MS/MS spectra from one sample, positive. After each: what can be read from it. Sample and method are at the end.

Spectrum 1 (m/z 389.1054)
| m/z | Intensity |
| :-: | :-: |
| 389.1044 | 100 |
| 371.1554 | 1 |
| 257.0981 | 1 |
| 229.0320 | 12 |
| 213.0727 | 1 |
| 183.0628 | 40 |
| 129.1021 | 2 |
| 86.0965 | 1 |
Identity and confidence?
Likely formula C14H22O11 ([M+Na]+, ion C14H22NaO11+). Observed at 258 s.
Peak assignments: 389.1044 precursor; 229.0320 C7H10NaO7+ (C7H12O4 lost); 183.0628 C7H12NaO4+

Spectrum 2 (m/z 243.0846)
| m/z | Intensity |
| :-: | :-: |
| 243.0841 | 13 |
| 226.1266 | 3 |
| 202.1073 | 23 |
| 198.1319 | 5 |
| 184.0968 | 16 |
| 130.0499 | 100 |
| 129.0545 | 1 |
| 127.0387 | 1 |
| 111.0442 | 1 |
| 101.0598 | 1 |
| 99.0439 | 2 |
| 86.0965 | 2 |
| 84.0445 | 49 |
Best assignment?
Fragments with one fitting formula: 84.0445 C4H6NO+. Observed at 262 s.

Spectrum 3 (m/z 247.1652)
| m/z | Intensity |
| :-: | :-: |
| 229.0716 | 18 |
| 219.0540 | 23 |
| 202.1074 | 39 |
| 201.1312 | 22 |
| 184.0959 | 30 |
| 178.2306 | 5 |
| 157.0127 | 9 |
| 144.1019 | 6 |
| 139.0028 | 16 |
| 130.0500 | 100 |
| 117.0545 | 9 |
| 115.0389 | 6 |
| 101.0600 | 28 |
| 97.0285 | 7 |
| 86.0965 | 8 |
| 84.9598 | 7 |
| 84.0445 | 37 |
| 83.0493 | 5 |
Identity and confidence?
Tentative composition C11H23N2O4+. Observed at 263 s.
Peak assignments: 202.1074 C9H16NO4+ (C2H7N lost); 184.0959 C9H14NO3+ (C2H9NO lost); 144.1019 C7H14NO2+ (C4H9NO2 lost); 130.0500 C5H8NO3+ (C6H15NO lost); 117.0545 C5H9O3+ (C6H14N2O lost); 115.0389 C5H7O3+ (C6H16N2O lost); 101.0600 C5H9O2+ (C6H14N2O2 lost); 97.0285 C5H5O2+ (C6H18N2O2 lost); 86.0965 C5H12N+ (C6H11NO4 lost); 84.0445 C4H6NO+ (C7H17NO3 lost); 83.0493 C5H7O+ (C6H16N2O3 lost)

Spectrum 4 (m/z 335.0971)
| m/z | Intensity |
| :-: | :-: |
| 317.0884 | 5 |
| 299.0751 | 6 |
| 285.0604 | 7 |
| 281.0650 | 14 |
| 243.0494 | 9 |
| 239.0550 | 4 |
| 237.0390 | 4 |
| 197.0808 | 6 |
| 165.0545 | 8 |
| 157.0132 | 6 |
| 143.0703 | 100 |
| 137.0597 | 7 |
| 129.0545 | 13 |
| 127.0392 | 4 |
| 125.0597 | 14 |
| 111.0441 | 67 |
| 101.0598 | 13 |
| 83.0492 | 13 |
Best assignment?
Tentative composition C13H19O10+. Observed at 269 s.
Peak assignments: 317.0884 C13H17O9+ (H2O lost); 299.0751 C13H15O8+ (2 H2O lost); 285.0604 C12H13O8+ (CH6O2 lost); 281.0650 C13H13O7+ (3 H2O lost); 243.0494 C10H11O7+ (C3H8O3 lost); 239.0550 C11H11O6+ (C2H8O4 lost); 237.0390 C11H9O6+ (C2H10O4 lost); 197.0808 C10H13O4+ (C3H6O6 lost); 165.0545 C9H9O3+ (C4H10O7 lost); 157.0132 C6H5O5+ (C7H14O5 lost); 143.0703 C7H11O3+ (C6H8O7 lost); 137.0597 C8H9O2+ (C5H10O8 lost); 129.0545 C6H9O3+; 127.0392 C6H7O3+; 125.0597 C7H9O2+; 111.0441 C6H7O2+; 101.0598 C5H9O2+; 83.0492 C5H7O+

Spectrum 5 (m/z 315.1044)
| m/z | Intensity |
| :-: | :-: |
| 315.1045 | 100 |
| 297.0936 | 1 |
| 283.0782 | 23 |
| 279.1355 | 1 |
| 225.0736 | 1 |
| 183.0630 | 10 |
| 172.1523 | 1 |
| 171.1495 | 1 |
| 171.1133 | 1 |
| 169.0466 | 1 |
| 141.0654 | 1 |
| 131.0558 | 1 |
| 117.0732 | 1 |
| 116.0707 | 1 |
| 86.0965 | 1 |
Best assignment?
Tentative composition C12H20NaO8+. Observed at 270 s.
Peak assignments: 315.1045 precursor; 297.0936 C12H18NaO7+ (H2O lost); 283.0782 C11H16NaO7+ (CH4O lost); 225.0736 C9H14NaO5+ (C3H6O3 lost); 183.0630 C7H12NaO4+ (C5H8O4 lost); 169.0466 C6H10NaO4+ (C6H10O4 lost)

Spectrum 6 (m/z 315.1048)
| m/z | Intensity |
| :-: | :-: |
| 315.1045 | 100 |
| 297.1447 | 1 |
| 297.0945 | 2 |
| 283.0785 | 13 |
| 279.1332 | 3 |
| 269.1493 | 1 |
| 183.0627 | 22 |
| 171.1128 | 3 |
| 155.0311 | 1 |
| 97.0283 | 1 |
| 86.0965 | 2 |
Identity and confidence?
Tentative composition C12H20NaO8+. Observed at 276 s.
Peak assignments: 315.1045 precursor; 297.0945 C12H18NaO7+ (H2O lost); 283.0785 C11H16NaO7+ (CH4O lost); 183.0627 C7H12NaO4+ (C5H8O4 lost); 155.0311 C5H8NaO4+ (C7H12O4 lost); 97.0283 C5H5O2+

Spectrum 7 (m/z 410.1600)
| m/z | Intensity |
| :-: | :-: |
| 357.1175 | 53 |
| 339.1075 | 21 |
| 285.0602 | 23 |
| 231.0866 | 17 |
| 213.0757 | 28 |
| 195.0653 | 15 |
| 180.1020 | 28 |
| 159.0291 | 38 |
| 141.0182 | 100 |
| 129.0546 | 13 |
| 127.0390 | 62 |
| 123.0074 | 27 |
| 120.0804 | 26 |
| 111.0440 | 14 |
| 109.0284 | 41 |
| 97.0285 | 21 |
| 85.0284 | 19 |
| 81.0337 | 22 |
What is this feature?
Fragments with one fitting formula: 127.0390 C6H7O3+, 120.0804 C8H10N+, 97.0285 C5H5O2+, 85.0284 C4H5O2+, 81.0337 C5H5O+. Observed at 278 s.

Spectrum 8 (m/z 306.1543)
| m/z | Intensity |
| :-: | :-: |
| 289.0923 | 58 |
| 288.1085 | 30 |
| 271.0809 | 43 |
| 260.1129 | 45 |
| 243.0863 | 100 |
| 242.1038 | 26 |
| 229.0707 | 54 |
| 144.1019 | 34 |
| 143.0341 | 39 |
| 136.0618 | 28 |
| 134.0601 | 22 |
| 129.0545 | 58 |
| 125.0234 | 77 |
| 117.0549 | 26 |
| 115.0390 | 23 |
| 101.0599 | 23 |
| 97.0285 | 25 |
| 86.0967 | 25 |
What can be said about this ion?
Tentative composition C13H24NO7+. Observed at 279 s.
Peak assignments: 260.1129 C11H18NO6+ (C2H6O lost); 243.0863 C11H15O6+ (C2H9NO lost); 229.0707 C10H13O6+ (C3H11NO lost); 143.0341 C6H7O4+ (C7H17NO3 lost); 129.0545 C6H9O3+ (C7H15NO4 lost); 125.0234 C6H5O3+ (C7H19NO4 lost); 117.0549 C5H9O3+ (C8H15NO4 lost); 115.0390 C5H7O3+ (C8H17NO4 lost); 101.0599 C5H9O2+; 97.0285 C5H5O2+

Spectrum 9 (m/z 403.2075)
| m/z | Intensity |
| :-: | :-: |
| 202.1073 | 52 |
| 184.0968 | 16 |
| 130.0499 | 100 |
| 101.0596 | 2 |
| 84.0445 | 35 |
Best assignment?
The ion at 202.1073 would be the monomer if this is a proton-bound dimer. Fragments with one fitting formula: 130.0499 C5H8NO3+, 84.0445 C4H6NO+. Observed at 281 s.

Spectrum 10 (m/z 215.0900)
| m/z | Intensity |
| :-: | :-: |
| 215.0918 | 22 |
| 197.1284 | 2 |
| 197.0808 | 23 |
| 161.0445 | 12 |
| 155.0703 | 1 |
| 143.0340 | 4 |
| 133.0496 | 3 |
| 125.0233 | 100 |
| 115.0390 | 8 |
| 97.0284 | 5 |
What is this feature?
Tentative composition C10H15O5+. Observed at 287 s.
Peak assignments: 215.0918 precursor; 197.0808 C10H13O4+ (H2O lost); 161.0445 C6H9O5+ (C4H6 lost); 143.0340 C6H7O4+ (C4H8O lost); 125.0233 C6H5O3+ (C4H10O2 lost); 115.0390 C5H7O3+ (C5H8O2 lost); 97.0284 C5H5O2+ (C5H10O3 lost)

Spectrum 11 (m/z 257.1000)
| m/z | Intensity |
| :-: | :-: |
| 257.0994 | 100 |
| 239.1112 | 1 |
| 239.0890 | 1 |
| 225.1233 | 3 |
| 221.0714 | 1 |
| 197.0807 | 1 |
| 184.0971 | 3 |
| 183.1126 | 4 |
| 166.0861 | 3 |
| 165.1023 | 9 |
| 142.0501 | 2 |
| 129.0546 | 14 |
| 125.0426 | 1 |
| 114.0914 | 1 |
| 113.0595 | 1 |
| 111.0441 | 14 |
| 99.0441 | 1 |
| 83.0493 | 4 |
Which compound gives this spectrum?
Composition C10H18NaO6+; not identified further. This scan alone may not settle the call. Observed at 293 s.
Peak assignments: 257.0994 precursor; 239.0890 C10H16NaO5+ (H2O lost); 197.0807 C10H13O4+ (H5NaO2 lost); 129.0546 C6H9O3+ (C4H9NaO3 lost); 113.0595 C6H9O2+ (C4H9NaO4 lost); 111.0441 C6H7O2+ (C4H11NaO4 lost); 99.0441 C5H7O2+ (C5H11NaO4 lost); 83.0493 C5H7O+ (C5H11NaO5 lost)

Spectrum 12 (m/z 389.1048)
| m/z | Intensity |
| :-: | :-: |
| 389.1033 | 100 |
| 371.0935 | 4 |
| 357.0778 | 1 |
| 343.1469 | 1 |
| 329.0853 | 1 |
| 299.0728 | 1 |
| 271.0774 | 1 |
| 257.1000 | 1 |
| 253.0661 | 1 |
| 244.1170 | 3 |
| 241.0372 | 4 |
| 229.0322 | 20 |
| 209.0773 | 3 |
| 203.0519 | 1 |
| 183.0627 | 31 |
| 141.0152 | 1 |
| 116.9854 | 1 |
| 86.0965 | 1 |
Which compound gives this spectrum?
Likely formula C14H22O11 ([M+Na]+, ion C14H22NaO11+). Observed at 296 s.
Peak assignments: 389.1033 precursor; 371.0935 C14H20NaO10+ (H2O lost); 257.1000 C10H18NaO6+ (C4H4O5 lost); 229.0322 C7H10NaO7+ (C7H12O4 lost); 183.0627 C7H12NaO4+

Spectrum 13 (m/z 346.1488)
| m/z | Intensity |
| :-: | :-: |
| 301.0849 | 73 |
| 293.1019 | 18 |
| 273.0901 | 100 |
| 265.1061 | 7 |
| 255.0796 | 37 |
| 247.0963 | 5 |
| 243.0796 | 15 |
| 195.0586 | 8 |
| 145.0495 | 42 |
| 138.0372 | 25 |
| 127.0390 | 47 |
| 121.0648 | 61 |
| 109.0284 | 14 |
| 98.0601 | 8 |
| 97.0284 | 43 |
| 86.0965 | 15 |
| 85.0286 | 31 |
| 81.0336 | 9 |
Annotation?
Likely formula C15H20O8 ([M+NH4]+, ion C15H24NO8+). This scan alone may not settle the call. Observed at 299 s.
Possible structures for C15H20O8 [M+NH4]+ (probability): 3-phenyllactyl-glucose, O=C(OC1OC(CO)C(O)C(O)C1O)C(O)Cc1ccccc1 (0.10); O=C(O)C(Cc1ccccc1)OC1OC(CO)C(O)C(O)C1O (in silico) (0.04); none of these (0.86)
Peak assignments: 293.1019 C15H17O6+ (2 H2O + NH3 lost); 265.1061 C14H17O5+ (CH7NO3 lost); 247.0963 C14H15O4+ (CH9NO4 lost); 145.0495 C6H9O4+; 127.0390 C6H7O3+; 121.0648 C8H9O+; 109.0284 C6H5O2+; 97.0284 C5H5O2+; 85.0286 C4H5O2+; 81.0336 C5H5O+

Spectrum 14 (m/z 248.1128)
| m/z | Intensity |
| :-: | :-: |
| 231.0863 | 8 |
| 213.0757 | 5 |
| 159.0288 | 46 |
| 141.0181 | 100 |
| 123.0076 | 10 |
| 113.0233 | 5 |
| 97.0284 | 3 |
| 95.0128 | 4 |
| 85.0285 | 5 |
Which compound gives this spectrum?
Likely formula C10H14O6 ([M+NH4]+, ion C10H18NO6+). Some main peaks are unassigned, so the spectrum may be mixed. Observed at 304 s.

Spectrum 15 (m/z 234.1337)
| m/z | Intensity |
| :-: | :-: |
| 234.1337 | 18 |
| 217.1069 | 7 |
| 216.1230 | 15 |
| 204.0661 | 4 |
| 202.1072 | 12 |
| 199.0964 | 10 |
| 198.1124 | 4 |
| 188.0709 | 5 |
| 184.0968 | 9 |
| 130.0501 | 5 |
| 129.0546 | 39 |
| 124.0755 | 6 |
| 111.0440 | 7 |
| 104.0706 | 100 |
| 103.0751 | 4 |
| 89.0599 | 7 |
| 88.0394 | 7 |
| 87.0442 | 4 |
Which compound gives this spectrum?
Tentatively Methyl pantothenate, COC(=O)CCNC(=O)C(O)C(C)(C)CO or a related isomer (C10H19NO5, [M+H]+). Observed at 305 s.
Possible structures for C10H19NO5 [M+H]+ (probability): Methyl pantothenate, COC(=O)CCNC(=O)C(O)C(C)(C)CO (0.43); none of these (0.57)
Peak assignments: 234.1337 precursor; 217.1069 C10H17O5+ (NH3 lost); 216.1230 C10H18NO4+ (H2O lost); 202.1072 C9H16NO4+ (CH4O lost); 199.0964 C10H15O4+ (H2O + NH3 lost); 198.1124 C10H16NO3+ (2 H2O lost); 184.0968 C9H14NO3+ (CH6O2 lost); 130.0501 C5H8NO3+ (C5H12O2 lost); 129.0546 C6H9O3+ (C4H11NO2 lost); 124.0755 C7H10NO+ (C3H10O4 lost); 111.0440 C6H7O2+ (C4H13NO3 lost); 104.0706 C4H10NO2+ (C6H10O3 lost); 89.0599 C4H9O2+ (C6H11NO3 lost); 88.0394 C3H6NO2+ (C7H14O3 lost)

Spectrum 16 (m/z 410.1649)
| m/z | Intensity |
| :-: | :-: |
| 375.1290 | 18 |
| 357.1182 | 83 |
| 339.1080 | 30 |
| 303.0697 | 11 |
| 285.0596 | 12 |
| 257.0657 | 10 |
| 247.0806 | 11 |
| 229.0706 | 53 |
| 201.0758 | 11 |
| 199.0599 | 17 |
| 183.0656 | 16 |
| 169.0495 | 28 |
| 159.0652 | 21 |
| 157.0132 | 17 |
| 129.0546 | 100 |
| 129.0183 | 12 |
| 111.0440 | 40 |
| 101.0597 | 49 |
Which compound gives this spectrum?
Likely formula C16H24O11 ([M+NH4]+, ion C16H28NO11+). Observed at 305 s.
Peak assignments: 375.1290 C16H23O10+ (H2O + NH3 lost); 357.1182 C16H21O9+ (2 H2O + NH3 lost); 339.1080 C16H19O8+ (H9NO3 lost); 247.0806 C10H15O7+ (C6H13NO4 lost); 229.0706 C10H13O6+ (C6H15NO5 lost); 201.0758 C9H13O5+; 199.0599 C9H11O5+; 183.0656 C9H11O4+; 169.0495 C8H9O4+; 159.0652 C7H11O4+; 157.0132 C6H5O5+; 129.0546 C6H9O3+; 129.0183 C5H5O4+; 111.0440 C6H7O2+; 101.0597 C5H9O2+

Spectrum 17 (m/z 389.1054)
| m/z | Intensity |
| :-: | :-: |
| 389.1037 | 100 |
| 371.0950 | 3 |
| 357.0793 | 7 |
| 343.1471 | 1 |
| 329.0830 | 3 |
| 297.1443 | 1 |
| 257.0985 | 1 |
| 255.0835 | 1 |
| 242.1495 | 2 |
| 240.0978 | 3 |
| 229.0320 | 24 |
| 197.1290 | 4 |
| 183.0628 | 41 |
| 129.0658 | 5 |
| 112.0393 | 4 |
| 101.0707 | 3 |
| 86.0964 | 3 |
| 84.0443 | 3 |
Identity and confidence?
Likely formula C14H22O11 ([M+Na]+, ion C14H22NaO11+). Observed at 308 s.
Peak assignments: 389.1037 precursor; 371.0950 C14H20NaO10+ (H2O lost); 357.0793 C13H18NaO10+ (CH4O lost); 329.0830 C12H18NaO9+ (C2H4O2 lost); 229.0320 C7H10NaO7+ (C7H12O4 lost); 183.0628 C7H12NaO4+

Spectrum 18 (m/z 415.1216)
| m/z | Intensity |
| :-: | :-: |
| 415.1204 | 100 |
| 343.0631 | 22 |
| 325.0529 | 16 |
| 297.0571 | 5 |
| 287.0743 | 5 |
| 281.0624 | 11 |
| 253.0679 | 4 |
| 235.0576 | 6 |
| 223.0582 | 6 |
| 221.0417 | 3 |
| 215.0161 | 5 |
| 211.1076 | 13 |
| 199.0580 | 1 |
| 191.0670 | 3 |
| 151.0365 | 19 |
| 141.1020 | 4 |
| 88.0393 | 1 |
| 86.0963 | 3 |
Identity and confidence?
Precursor loses C6H10O5 to 253.0679, C6H12O6 to 235.0576. Fragments with one fitting formula: 88.0393 C3H6NO2+, 86.0963 C5H12N+. Observed at 308 s.

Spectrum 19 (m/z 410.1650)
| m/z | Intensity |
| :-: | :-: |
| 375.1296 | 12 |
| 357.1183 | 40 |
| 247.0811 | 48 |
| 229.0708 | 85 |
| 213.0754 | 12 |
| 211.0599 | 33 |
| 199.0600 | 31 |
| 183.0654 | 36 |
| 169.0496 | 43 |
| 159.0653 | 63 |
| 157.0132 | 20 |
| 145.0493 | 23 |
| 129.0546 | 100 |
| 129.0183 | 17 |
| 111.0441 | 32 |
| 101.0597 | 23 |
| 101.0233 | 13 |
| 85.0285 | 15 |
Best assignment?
Likely formula C16H24O11 ([M+NH4]+, ion C16H28NO11+). Observed at 311 s.
Peak assignments: 375.1296 C16H23O10+ (H2O + NH3 lost); 357.1183 C16H21O9+ (2 H2O + NH3 lost); 247.0811 C10H15O7+ (C6H13NO4 lost); 229.0708 C10H13O6+ (C6H15NO5 lost); 213.0754 C10H13O5+ (C6H15NO6 lost); 211.0599 C10H11O5+ (C6H17NO6 lost); 199.0600 C9H11O5+; 183.0654 C9H11O4+; 169.0496 C8H9O4+; 159.0653 C7H11O4+; 157.0132 C6H5O5+; 145.0493 C6H9O4+; 129.0546 C6H9O3+; 129.0183 C5H5O4+; 111.0441 C6H7O2+; 101.0597 C5H9O2+; 101.0233 C4H5O3+; 85.0285 C4H5O2+

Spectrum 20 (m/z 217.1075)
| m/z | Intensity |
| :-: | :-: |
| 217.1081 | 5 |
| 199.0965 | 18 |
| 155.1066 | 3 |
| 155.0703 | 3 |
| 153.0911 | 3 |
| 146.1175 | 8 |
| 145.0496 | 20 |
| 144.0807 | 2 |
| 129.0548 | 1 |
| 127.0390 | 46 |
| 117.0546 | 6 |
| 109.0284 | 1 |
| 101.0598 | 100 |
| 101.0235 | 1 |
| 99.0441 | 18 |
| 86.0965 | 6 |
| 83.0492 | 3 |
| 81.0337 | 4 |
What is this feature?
Tentative composition C10H17O5+. Observed at 314 s.
Peak assignments: 217.1081 precursor; 199.0965 C10H15O4+ (H2O lost); 145.0496 C6H9O4+ (C4H8O lost); 127.0390 C6H7O3+ (C4H10O2 lost); 117.0546 C5H9O3+ (C5H8O2 lost); 101.0598 C5H9O2+ (C5H8O3 lost); 99.0441 C5H7O2+ (C5H10O3 lost); 81.0337 C5H5O+ (C5H12O4 lost)

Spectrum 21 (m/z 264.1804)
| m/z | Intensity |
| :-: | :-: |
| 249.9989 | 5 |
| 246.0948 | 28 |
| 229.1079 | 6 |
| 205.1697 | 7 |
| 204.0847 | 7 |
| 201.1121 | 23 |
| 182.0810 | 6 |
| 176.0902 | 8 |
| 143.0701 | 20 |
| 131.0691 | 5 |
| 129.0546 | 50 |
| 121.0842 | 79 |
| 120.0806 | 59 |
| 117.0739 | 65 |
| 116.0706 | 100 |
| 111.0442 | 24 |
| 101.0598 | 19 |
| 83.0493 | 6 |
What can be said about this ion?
Tentative composition C12H26NO5+. Observed at 314 s.
Peak assignments: 201.1121 C10H17O4+ (C2H9NO lost); 143.0701 C7H11O3+ (C5H15NO2 lost); 129.0546 C6H9O3+ (C6H17NO2 lost); 111.0442 C6H7O2+ (C6H19NO3 lost); 101.0598 C5H9O2+ (C7H17NO3 lost); 83.0493 C5H7O+ (C7H19NO4 lost)

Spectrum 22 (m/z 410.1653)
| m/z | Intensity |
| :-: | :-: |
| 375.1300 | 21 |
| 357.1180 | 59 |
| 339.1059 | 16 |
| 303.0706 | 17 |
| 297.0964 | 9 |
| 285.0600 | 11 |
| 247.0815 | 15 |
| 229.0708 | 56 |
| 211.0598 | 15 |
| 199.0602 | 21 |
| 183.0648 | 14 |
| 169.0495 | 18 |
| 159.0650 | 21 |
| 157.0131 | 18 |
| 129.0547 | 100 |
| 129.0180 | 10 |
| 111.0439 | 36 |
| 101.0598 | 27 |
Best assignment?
Likely formula C16H24O11 ([M+NH4]+, ion C16H28NO11+). Observed at 317 s.
Peak assignments: 375.1300 C16H23O10+ (H2O + NH3 lost); 357.1180 C16H21O9+ (2 H2O + NH3 lost); 339.1059 C16H19O8+ (H9NO3 lost); 297.0964 C14H17O7+ (C2H11NO4 lost); 247.0815 C10H15O7+ (C6H13NO4 lost); 229.0708 C10H13O6+ (C6H15NO5 lost); 211.0598 C10H11O5+ (C6H17NO6 lost); 199.0602 C9H11O5+; 183.0648 C9H11O4+; 169.0495 C8H9O4+; 159.0650 C7H11O4+; 157.0131 C6H5O5+; 129.0547 C6H9O3+; 129.0180 C5H5O4+; 111.0439 C6H7O2+; 101.0598 C5H9O2+

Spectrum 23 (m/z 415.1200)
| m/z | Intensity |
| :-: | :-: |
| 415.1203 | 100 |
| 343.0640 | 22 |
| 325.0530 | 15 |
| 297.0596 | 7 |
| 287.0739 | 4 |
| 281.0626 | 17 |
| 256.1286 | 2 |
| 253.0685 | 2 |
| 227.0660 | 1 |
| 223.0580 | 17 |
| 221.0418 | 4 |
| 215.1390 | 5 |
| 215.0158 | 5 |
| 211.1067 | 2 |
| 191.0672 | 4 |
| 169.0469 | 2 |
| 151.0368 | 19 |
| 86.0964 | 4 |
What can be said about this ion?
Fragments with one fitting formula: 86.0964 C5H12N+. Observed at 319 s.

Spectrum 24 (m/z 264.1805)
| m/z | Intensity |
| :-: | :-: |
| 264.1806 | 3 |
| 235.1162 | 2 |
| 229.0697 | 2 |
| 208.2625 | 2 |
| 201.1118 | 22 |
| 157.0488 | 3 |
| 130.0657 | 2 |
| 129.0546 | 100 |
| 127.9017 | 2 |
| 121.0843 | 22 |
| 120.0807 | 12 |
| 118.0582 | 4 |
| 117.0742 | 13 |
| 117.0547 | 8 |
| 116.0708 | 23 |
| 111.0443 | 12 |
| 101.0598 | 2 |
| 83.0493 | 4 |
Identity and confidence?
Tentative composition C12H26NO5+. Observed at 320 s.
Peak assignments: 264.1806 precursor; 201.1118 C10H17O4+ (C2H9NO lost); 129.0546 C6H9O3+ (C6H17NO2 lost); 117.0547 C5H9O3+ (C7H17NO2 lost); 111.0443 C6H7O2+ (C6H19NO3 lost)

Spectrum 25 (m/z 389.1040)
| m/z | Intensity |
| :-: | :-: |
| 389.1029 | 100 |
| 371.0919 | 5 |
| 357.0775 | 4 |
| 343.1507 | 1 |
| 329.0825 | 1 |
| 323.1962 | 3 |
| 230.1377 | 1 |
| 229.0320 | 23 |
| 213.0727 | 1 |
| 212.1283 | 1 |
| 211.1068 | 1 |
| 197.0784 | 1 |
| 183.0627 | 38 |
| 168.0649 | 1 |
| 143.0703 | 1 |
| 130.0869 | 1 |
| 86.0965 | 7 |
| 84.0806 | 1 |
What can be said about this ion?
Precursor loses CH4O to 357.0775. Fragments with one fitting formula: 86.0965 C5H12N+. Observed at 326 s.

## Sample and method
Source: Serratia plymuthica
Instrument: Q-Exactive
Preparation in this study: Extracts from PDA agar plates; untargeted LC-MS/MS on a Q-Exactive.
Study design: Interaction between the fungus Fusarium culmorum and the bacterium Serratia plymuthica grown on PDA agar plates. Extracts from the interaction zone are compared with the monocultures and the medium alone using untargeted metabolomics.
This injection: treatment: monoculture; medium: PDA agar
Study: Fusarium - Serratia Interaction
Keywords: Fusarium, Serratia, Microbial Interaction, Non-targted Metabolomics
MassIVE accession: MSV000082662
